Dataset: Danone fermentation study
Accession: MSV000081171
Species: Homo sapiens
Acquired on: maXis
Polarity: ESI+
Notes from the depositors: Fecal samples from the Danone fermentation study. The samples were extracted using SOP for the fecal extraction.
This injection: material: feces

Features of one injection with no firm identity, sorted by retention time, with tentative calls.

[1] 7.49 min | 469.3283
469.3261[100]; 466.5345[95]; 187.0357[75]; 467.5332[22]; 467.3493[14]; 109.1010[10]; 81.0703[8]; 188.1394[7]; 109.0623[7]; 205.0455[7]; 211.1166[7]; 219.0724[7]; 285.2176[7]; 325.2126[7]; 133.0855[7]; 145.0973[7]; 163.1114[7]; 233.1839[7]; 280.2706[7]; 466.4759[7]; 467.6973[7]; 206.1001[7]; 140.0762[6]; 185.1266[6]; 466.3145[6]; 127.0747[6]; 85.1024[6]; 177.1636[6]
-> Low-mass fragments fit 163.1114 C11H15O+, 145.0973 C6H13N2O2+, 109.1010 C8H13+, 81.0703 C6H9+.

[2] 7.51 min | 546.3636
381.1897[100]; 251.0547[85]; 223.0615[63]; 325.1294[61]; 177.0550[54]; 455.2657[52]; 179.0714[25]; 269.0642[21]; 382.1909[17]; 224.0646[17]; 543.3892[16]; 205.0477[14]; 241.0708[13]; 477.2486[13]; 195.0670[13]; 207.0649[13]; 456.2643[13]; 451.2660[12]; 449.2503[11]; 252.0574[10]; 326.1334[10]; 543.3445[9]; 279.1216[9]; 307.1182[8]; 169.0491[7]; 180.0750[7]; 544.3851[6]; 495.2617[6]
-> Best ion formula, uncertain: C28H52NO9+. This ion alone may not settle the call.

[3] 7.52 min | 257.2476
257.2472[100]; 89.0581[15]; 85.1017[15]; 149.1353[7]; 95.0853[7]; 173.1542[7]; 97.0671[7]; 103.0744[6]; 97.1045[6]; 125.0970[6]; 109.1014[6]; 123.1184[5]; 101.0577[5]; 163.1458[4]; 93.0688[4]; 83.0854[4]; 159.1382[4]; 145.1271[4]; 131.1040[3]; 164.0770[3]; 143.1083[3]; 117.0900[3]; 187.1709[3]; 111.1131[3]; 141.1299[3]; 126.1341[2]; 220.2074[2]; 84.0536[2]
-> Ion formula C16H33O2+; adduct and structure open.

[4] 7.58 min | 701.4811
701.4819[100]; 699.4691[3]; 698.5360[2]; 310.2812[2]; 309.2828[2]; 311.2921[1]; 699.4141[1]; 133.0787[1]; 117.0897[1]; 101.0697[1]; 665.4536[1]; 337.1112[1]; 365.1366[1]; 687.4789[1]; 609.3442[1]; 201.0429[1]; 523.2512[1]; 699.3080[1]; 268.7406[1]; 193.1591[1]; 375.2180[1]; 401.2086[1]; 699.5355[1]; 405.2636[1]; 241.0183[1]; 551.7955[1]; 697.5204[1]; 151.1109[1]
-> Best ion formula, uncertain: C36H70NaO11+. A better scan would help confirm this.

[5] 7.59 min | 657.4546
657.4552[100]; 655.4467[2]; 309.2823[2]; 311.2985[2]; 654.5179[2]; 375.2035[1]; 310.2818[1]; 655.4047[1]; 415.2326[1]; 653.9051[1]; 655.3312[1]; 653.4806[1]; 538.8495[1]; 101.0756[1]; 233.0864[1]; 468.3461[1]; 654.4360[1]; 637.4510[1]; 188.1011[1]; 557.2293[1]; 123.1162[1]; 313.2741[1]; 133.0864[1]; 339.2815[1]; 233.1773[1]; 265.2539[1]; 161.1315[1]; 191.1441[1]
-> Ion formula C34H66NaO10+; adduct and structure open. This ion alone may not settle the call.

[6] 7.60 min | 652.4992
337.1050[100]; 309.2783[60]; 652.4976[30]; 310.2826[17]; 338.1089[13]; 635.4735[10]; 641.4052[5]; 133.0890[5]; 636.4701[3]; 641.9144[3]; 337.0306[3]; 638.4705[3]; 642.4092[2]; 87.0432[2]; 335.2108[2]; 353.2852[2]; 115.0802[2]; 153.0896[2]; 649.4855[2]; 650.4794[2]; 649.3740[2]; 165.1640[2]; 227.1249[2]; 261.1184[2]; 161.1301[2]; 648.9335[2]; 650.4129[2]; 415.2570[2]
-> Ion formula C34H70NO10+; adduct and structure open.

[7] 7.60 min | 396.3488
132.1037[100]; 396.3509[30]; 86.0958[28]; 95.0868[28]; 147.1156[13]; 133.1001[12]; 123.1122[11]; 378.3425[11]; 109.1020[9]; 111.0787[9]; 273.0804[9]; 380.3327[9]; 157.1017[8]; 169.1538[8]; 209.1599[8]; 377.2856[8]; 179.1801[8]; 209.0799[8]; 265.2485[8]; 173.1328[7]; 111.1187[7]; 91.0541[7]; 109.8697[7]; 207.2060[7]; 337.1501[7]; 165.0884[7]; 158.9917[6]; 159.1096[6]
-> Best ion formula, uncertain: C24H46NO3+. A better scan would help confirm this.

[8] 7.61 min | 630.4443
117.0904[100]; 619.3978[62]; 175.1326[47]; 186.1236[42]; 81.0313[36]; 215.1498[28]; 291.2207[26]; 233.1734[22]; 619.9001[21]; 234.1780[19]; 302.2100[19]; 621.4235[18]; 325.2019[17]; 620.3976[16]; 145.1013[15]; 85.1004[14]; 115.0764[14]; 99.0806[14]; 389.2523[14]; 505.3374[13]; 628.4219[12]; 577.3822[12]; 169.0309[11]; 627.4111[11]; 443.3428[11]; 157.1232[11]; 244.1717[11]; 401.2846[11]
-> Low-mass fragments fit 145.1013 C11H13+, 99.0806 C6H11O+.

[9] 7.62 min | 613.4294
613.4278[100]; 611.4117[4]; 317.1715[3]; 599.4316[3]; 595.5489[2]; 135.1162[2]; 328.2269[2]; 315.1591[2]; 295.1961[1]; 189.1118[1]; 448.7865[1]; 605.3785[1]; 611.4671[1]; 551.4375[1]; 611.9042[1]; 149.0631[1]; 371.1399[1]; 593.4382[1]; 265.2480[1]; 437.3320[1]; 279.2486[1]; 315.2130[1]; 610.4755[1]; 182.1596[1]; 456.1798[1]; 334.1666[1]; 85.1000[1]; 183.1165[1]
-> Best ion formula, uncertain: C32H62NaO9+. This ion alone may not settle the call.

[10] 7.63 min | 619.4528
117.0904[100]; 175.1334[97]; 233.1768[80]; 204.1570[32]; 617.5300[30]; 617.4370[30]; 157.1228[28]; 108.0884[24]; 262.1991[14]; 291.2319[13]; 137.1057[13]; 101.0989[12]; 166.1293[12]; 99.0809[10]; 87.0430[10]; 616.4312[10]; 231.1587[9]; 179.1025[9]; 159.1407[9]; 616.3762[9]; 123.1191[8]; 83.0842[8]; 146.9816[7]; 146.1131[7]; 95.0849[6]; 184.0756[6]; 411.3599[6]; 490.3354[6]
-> Low-mass fragments fit 157.1228 C9H17O2+, 99.0809 C6H11O+, 95.0849 C7H11+.

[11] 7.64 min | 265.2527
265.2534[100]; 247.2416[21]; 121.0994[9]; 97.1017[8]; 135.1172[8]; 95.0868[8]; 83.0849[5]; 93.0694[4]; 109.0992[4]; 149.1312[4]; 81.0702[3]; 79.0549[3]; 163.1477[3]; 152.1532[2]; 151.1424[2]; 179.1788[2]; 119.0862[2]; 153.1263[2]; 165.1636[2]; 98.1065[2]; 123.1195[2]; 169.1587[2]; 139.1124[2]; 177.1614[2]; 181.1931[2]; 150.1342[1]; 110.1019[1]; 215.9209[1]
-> Ion formula C18H33O+; adduct and structure open.
Peak formulas, by exact mass: 79.0549 = C6H7+; 81.0702 = C6H9+; 83.0849 = C6H11+; 93.0694 = C7H9+; 97.1017 = C7H13+; 119.0862 = C9H11+; 135.1172 = C10H15+; 139.1124 = C9H15O+; 163.1477 = C12H19+; 165.1636 = C12H21+; 169.1587 = C11H21O+ loss of C7H12; 179.1788 = C13H23+ loss of C5H10O; 247.2416 = C18H31+ loss of H2O; 265.2534 = precursor

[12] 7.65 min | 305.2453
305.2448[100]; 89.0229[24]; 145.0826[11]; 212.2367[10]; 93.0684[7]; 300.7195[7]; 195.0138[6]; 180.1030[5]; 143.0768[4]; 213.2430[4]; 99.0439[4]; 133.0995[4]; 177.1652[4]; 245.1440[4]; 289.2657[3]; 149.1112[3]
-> Ion formula C18H34NaO2+; adduct and structure open. This ion alone may not settle the call.

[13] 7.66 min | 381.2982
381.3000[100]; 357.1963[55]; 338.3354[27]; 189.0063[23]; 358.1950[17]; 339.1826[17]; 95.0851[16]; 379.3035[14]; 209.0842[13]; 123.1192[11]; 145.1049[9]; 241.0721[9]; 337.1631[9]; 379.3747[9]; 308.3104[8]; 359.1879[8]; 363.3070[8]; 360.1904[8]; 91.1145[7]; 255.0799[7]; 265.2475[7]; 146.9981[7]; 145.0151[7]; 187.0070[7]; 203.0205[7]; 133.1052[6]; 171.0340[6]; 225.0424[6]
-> Best ion formula, uncertain: C23H41O4+. A better scan would help confirm this. Some main peaks are unassigned, so the spectrum may be mixed.

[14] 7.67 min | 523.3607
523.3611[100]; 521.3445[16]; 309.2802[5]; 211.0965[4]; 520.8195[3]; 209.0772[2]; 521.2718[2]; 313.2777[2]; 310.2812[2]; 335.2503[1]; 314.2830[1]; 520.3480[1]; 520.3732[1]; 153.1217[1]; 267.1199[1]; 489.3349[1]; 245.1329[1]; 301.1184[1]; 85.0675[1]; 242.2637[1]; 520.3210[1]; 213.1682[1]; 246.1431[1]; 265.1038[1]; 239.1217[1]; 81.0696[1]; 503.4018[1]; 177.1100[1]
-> Best ion formula, uncertain: C30H51O7+. A better scan would help confirm this.

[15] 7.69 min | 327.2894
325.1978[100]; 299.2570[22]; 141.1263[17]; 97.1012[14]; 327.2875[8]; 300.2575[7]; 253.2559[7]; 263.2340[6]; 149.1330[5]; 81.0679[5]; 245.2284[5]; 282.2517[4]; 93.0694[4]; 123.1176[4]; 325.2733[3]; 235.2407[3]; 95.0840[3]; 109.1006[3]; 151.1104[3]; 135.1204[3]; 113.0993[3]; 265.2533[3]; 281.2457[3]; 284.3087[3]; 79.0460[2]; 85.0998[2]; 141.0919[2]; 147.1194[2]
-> Best ion formula, uncertain: C20H39O3+. A better scan would help confirm this. Some main peaks are unassigned, so the spectrum may be mixed.

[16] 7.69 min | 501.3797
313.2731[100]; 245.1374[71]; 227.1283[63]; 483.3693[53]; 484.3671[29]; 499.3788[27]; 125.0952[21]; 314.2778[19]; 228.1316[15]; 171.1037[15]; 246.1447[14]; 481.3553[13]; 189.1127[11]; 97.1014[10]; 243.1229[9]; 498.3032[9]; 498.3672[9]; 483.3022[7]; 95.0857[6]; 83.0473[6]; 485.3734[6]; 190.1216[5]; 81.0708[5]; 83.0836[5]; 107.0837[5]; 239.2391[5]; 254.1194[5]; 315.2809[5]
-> Best ion formula, uncertain: C28H53O7+.
Peak formulas, by exact mass: 95.0857 = C7H11+; 97.1014 = C7H13+; 125.0952 = C8H13O+; 189.1127 = C9H17O4+; 227.1283 = C12H19O4+; 243.1229 = C12H19O5+; 245.1374 = C12H21O5+; 313.2731 = C19H37O3+; 483.3693 = C28H51O6+ loss of H2O

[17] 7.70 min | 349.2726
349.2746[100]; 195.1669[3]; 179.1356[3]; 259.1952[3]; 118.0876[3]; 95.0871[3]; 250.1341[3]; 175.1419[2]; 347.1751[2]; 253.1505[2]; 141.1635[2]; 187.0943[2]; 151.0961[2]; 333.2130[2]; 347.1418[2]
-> Best ion formula, uncertain: C22H37O3+. A better scan would help confirm this.

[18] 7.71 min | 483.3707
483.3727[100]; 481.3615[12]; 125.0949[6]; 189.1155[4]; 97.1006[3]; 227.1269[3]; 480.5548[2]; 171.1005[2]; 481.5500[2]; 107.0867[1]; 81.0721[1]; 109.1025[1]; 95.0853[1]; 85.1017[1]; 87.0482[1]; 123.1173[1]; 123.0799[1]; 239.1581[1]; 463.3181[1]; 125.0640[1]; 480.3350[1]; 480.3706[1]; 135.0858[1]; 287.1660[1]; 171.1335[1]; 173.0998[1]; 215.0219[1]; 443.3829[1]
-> Low-mass fragments fit 123.1173 C9H15+, 97.1006 C7H13+, 95.0853 C7H11+, 85.1017 C6H13+.

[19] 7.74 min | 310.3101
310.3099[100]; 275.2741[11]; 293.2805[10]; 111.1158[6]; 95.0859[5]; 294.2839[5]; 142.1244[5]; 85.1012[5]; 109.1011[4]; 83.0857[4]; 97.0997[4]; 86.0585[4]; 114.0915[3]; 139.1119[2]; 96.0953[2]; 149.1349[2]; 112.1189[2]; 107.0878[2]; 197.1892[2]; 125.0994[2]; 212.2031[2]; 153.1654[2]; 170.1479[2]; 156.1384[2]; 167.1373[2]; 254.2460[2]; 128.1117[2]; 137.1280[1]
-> Likely the lipid FA 20:1 amide (C20H39NO, [M+H]+).
